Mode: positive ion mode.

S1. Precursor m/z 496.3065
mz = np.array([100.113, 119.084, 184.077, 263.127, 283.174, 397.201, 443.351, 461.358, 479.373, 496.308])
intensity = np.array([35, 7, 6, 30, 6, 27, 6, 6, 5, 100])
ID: Low-mass fragments fit 100.113 C6H14N+. Tentative formulas, best first: C30H42NO5+ (46% of fragment height). Eluted at 1.1 min.

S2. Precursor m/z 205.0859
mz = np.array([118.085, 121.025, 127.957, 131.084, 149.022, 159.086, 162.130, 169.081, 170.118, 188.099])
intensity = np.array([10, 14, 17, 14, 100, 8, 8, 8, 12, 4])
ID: The ion is C12H13O3+. This scan alone may not settle the call. Eluted at 1.1 min.

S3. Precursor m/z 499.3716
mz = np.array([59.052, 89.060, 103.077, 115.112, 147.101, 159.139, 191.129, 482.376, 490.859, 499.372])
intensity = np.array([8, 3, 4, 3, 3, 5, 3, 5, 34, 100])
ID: Low-mass fragments fit 159.139 C9H19O2+, 89.060 C4H9O2+. Eluted at 1.1 min.

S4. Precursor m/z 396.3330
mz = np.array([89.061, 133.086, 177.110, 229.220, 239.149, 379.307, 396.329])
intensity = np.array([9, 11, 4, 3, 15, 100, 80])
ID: Neutral losses: NH3 to 379.307. Low-mass fragments fit 133.086 C6H13O3+, 89.061 C4H9O2+. Eluted at 1.1 min.

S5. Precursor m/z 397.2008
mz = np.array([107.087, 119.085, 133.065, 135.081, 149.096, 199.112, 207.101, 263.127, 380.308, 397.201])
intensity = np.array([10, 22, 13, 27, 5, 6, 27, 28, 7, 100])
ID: Best ion formula, uncertain: C24H29O5+. Estimated probability 0.58. Eluted at 1.1 min.
Assigned peaks: 119.085: C9H11+ | 133.065: C9H9O+ | 135.081: C9H11O+ | 149.096: C10H13O+ | 199.112: C14H15O+ | 207.101: C12H15O3+ | 263.127: C15H19O4+ | 397.201: C24H29O5+ precursor
Chance of each structure for C24H30O6 [M+H-H2O]+: Dimethyldibenzylidene sorbitol, Cc1ccc(C2OC3COC(c4ccc(C)c(C)c4)OC3C(C(O)CO)O2)cc1C 10% | Cc1cc(C)cc(C2OC3COC(c4cc(C)cc(C)c4)OC3C(C(O)CO)O2)c1 3% | not listed 87%

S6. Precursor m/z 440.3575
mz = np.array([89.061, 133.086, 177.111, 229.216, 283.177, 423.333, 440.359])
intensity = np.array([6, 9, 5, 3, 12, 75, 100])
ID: [M+NH4]+ of C22H46O7; a weak lead is CCCCCCCCCCOCCOCCOCCOCCOCCOCCO or something close to it. Estimated probability 0.60. Eluted at 1.1 min.
Assigned peaks: 133.086: C6H13O3+ | 177.111: C8H17O4+ | 229.216: C14H29O2+ | 283.177: C12H27O7+ | 423.333: C22H47O7+ (loss of NH3) | 440.359: C22H50NO7+ precursor
Chance of each structure for C22H46O7 [M+NH4]+: CCCCCCCCCCOCCOCCOCCOCCOCCOCCO 60% | CC(C)CCCCCCCOCCOCCOCCOCCOCCOCCO 5% | CCCCCC(CCC)COCCOCCOCCOCCOCCOCCO 3% | not listed 32%

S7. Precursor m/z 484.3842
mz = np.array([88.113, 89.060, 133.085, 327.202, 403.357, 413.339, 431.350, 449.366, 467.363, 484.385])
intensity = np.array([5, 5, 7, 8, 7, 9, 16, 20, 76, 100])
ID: Best ion formula, uncertain: C24H54NO8+. The call may need more than this one scan. Eluted at 1.1 min.

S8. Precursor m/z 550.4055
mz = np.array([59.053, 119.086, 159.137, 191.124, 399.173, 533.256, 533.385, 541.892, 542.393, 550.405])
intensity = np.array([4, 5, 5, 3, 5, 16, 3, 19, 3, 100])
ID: Low-mass fragments fit 119.086 C9H11+. Eluted at 1.2 min.

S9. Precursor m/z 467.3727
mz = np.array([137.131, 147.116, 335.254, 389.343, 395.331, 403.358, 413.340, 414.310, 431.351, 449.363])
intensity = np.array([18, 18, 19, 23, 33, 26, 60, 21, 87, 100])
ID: Best ion formula, uncertain: C28H51O5+. Estimated probability 0.80. Eluted at 1.2 min.
Assigned peaks: 389.343: C26H45O2+ (loss of C2H6O3) | 395.331: C28H43O+ (loss of H8O4) | 403.358: C27H47O2+ (loss of CH2O2 + H2O) | 431.351: C28H47O3+ (loss of 2 H2O) | 449.363: C28H49O4+ (loss of H2O)

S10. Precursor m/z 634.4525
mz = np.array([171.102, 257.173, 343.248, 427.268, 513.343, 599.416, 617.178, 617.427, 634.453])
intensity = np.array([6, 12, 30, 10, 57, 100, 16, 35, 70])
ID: C33H64NO10+; most likely C33H60O10 as [M+NH4]+. No structure assigned. Estimated probability 0.73. Eluted at 1.2 min.
Assigned peaks: 171.102: C9H15O3+ | 343.248: C19H35O5+ | 599.416: C33H59O9+ (loss of H2O + NH3) | 617.427: C33H61O10+ (loss of NH3) | 634.453: C33H64NO10+ precursor
Chance of each structure for C33H60O10 [M+NH4]+: CC(C)(CO)COC(=O)CCCCCCCC(=O)OCC(C)(C)COC(=O)CCCCCCCC(=O)OCC(C)(C)CO (in silico) 17% | not listed 83%

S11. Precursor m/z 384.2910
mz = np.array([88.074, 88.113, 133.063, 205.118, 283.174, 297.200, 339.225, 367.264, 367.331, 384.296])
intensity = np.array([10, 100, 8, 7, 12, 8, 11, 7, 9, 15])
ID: Low-mass fragments fit 88.113 C5H14N+. Tentative formulas, best first: C25H38NO2+ (29% of fragment height). Eluted at 1.3 min.

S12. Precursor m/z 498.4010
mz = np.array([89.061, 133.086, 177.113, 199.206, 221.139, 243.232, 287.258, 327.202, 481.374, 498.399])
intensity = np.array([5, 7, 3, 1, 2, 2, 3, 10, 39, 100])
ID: C25H56NO8+; most likely C25H52O8 as [M+NH4]+. No structure assigned. Estimated probability 0.87. Eluted at 1.3 min.
Assigned peaks: 89.061: C4H9O2+ | 133.086: C6H13O3+ | 177.113: C8H17O4+ | 243.232: C15H31O2+ | 327.202: C14H31O8+ | 481.374: C25H53O8+ (loss of NH3) | 498.399: C25H56NO8+ precursor
Chance of each structure for C25H52O8 [M+NH4]+: CCCCCCCCCCCOCCOCCOCCOCCOCCOCCOCCO 50% | not listed 50%

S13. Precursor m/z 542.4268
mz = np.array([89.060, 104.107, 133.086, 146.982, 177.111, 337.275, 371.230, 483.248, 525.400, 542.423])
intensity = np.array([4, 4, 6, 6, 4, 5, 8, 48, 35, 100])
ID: Neutral losses: NH3 to 525.400. Low-mass fragments fit 104.107 C5H14NO+, 89.060 C4H9O2+. Eluted at 1.3 min.

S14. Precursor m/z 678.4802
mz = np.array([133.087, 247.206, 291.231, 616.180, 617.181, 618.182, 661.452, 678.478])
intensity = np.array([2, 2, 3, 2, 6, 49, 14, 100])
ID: Best ion formula, uncertain: C35H68NO11+. Eluted at 1.3 min.

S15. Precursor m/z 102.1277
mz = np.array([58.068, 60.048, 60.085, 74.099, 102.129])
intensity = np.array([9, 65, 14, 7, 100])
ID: Best ion formula, uncertain: C6H16N+. Eluted at 1.3 min.

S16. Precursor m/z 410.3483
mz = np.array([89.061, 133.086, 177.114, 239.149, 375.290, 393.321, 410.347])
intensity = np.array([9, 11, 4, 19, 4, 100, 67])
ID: [M+NH4]+ of C21H44O6; a weak lead is 2-[2-[2-[2-(2-undecoxyethoxy)ethoxy]ethoxy]ethoxy]ethanol, CCCCCCCCCCCOCCOCCOCCOCCOCCO or something close to it. Estimated probability 0.54. Eluted at 1.4 min.
Assigned peaks: 239.149: C10H23O6+ | 393.321: C21H45O6+ (loss of NH3) | 410.347: C21H48NO6+ precursor
Chance of each structure for C21H44O6 [M+NH4]+: 2-[2-[2-[2-(2-undecoxyethoxy)ethoxy]ethoxy]ethoxy]ethanol, CCCCCCCCCCCOCCOCCOCCOCCOCCO 54% | CCCCCCCCCC(C)OCCOCCOCCOCCOCCO 6% | CCCCCCCC(C)CCOCCOCCOCCOCCOCCO 5% | CCCCCCCCC(C)COCCOCCOCCOCCOCCO 5% | not listed 30%

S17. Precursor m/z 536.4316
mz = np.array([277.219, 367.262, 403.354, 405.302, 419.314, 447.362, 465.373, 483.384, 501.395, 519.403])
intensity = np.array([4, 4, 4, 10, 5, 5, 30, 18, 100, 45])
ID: C32H58NO5+; most likely C32H54O5 as [M+NH4]+. No structure assigned. Estimated probability 0.76. Eluted at 1.4 min.
Assigned peaks: 405.302: C25H41O4+ | 419.314: C26H43O4+ | 447.362: C32H47O+ (loss of H11NO4) | 465.373: C32H49O2+ (loss of H9NO3) | 483.384: C32H51O3+ (loss of 2 H2O + NH3) | 501.395: C32H53O4+ (loss of H2O + NH3) | 519.403: C32H55O5+ (loss of NH3)

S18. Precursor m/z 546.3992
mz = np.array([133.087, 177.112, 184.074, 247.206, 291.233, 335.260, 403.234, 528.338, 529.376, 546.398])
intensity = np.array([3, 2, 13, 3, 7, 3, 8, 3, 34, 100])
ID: Neutral losses: NH3 to 529.376. Low-mass fragments fit 133.087 C6H13O3+. Eluted at 1.4 min.

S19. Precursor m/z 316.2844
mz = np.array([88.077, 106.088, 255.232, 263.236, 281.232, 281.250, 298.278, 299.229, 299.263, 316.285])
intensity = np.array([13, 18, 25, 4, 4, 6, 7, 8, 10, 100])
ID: The ion is C18H38NO3+. This scan alone may not settle the call. Eluted at 1.4 min.

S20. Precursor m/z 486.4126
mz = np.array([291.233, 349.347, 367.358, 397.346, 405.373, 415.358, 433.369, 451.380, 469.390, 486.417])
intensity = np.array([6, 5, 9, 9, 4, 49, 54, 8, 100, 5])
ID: Tentative formulas, best first: C28H56NO5+ (79% of fragment height). The first would be C28H52O5 as [M+NH4]+. Assuming C28H56NO5+: fragment formulas: 469.390 C28H53O5+, 451.380 C28H51O4+, 433.369 C28H49O3+, 415.358 C28H47O2+, 397.346 C28H45O+, 367.358 C24H47O2+, 349.347 C24H45O+. Eluted at 1.4 min.

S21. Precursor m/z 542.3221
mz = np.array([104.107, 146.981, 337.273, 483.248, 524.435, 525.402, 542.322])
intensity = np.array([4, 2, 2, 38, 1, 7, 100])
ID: C26H50NNaO7P+; most likely C26H50NO7P as [M+Na]+. No structure assigned. Estimated probability 0.97. Eluted at 1.5 min.
Assigned peaks: 104.107: C5H14NO+ | 146.981: C2H5NaO4P+ | 483.248: C23H41NaO7P+ (loss of C3H9N) | 542.322: C26H50NNaO7P+ precursor

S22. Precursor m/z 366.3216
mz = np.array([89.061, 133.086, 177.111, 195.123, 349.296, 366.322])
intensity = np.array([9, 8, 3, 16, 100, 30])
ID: [M+NH4]+ of C19H40O5; a weak lead is 2-[2-[2-(2-undecoxyethoxy)ethoxy]ethoxy]ethanol, CCCCCCCCCCCOCCOCCOCCOCCO or something close to it. Estimated probability 0.54. Eluted at 1.5 min.
Assigned peaks: 195.123: C8H19O5+ | 349.296: C19H41O5+ (loss of NH3) | 366.322: C19H44NO5+ precursor
Chance of each structure for C19H40O5 [M+NH4]+: 2-[2-[2-(2-undecoxyethoxy)ethoxy]ethoxy]ethanol, CCCCCCCCCCCOCCOCCOCCOCCO 54% | 2-[2-[2-[2-(8-methyldecoxy)ethoxy]ethoxy]ethoxy]ethanol, CCC(C)CCCCCCCOCCOCCOCCOCCO 3% | 2-[2-[2-[2-(3-methyldecoxy)ethoxy]ethoxy]ethoxy]ethanol, CCCCCCCC(C)CCOCCOCCOCCOCCO 3% | not listed 40%

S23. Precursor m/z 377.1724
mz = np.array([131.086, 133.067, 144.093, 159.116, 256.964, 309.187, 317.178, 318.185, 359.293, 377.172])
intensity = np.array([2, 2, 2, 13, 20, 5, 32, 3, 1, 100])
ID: Best ion formula, uncertain: C22H26NaO4+. This ion alone may not settle the call. Eluted at 1.5 min.

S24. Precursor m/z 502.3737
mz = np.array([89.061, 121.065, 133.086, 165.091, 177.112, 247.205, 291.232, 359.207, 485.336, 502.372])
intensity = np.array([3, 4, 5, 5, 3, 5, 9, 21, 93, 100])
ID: Best ion formula, uncertain: C27H52NO7+. This scan alone may not settle the call. Eluted at 1.5 min.

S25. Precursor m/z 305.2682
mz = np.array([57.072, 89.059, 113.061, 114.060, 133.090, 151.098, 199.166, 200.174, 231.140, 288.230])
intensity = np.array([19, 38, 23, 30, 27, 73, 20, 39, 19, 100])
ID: The ion is C17H37O4+. This ion alone may not settle the call. Eluted at 1.5 min.

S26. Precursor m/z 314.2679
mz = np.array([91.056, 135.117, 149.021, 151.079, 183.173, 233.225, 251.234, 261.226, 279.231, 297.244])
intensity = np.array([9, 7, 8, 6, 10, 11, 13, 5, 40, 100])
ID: C18H36NO3+; most likely C18H32O3 as [M+NH4]+. No structure assigned. This scan alone may not settle the call. Estimated probability 0.79. Eluted at 1.6 min.
Assigned peaks: 135.117: C10H15+ | 279.231: C18H31O2+ (loss of H2O + NH3) | 297.244: C18H33O3+ (loss of NH3)

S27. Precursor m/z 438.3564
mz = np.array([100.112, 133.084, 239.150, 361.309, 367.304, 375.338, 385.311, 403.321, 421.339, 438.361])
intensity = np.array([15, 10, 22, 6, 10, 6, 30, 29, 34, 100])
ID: Best ion formula, uncertain: C26H48NO4+. Eluted at 1.6 min.

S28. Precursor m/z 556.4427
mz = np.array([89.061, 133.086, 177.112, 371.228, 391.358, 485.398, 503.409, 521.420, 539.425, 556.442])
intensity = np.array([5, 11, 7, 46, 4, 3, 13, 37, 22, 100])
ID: [M+NH4]+ of C28H58O9; a weak lead is Octaethylene glycol monododecyl ether, CCCCCCCCCCCCOCCOCCOCCOCCOCCOCCOCCOCCO or something close to it. Eluted at 1.6 min.

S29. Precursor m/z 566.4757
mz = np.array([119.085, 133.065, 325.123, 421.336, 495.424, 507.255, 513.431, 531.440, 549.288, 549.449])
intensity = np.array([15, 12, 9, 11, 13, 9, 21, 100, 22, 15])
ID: Best ion formula, uncertain: C34H64NO5+. Estimated probability 0.56. Eluted at 1.6 min.
Assigned peaks: 119.085: C9H11+ | 133.065: C9H9O+ | 513.431: C34H57O3+ (loss of 2 H2O + NH3) | 531.440: C34H59O4+ (loss of H2O + NH3)

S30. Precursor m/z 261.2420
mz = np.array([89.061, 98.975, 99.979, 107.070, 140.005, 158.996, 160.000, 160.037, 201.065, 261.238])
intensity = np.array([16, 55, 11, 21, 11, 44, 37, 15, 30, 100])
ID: Low-mass fragments fit 107.070 C4H11O3+. Eluted at 1.6 min.

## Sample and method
Organism or sample type: Homo sapiens
Method: positive mode
Clinical group: Sudden Infant Death Syndrome
Material: postmortem serum
Dataset: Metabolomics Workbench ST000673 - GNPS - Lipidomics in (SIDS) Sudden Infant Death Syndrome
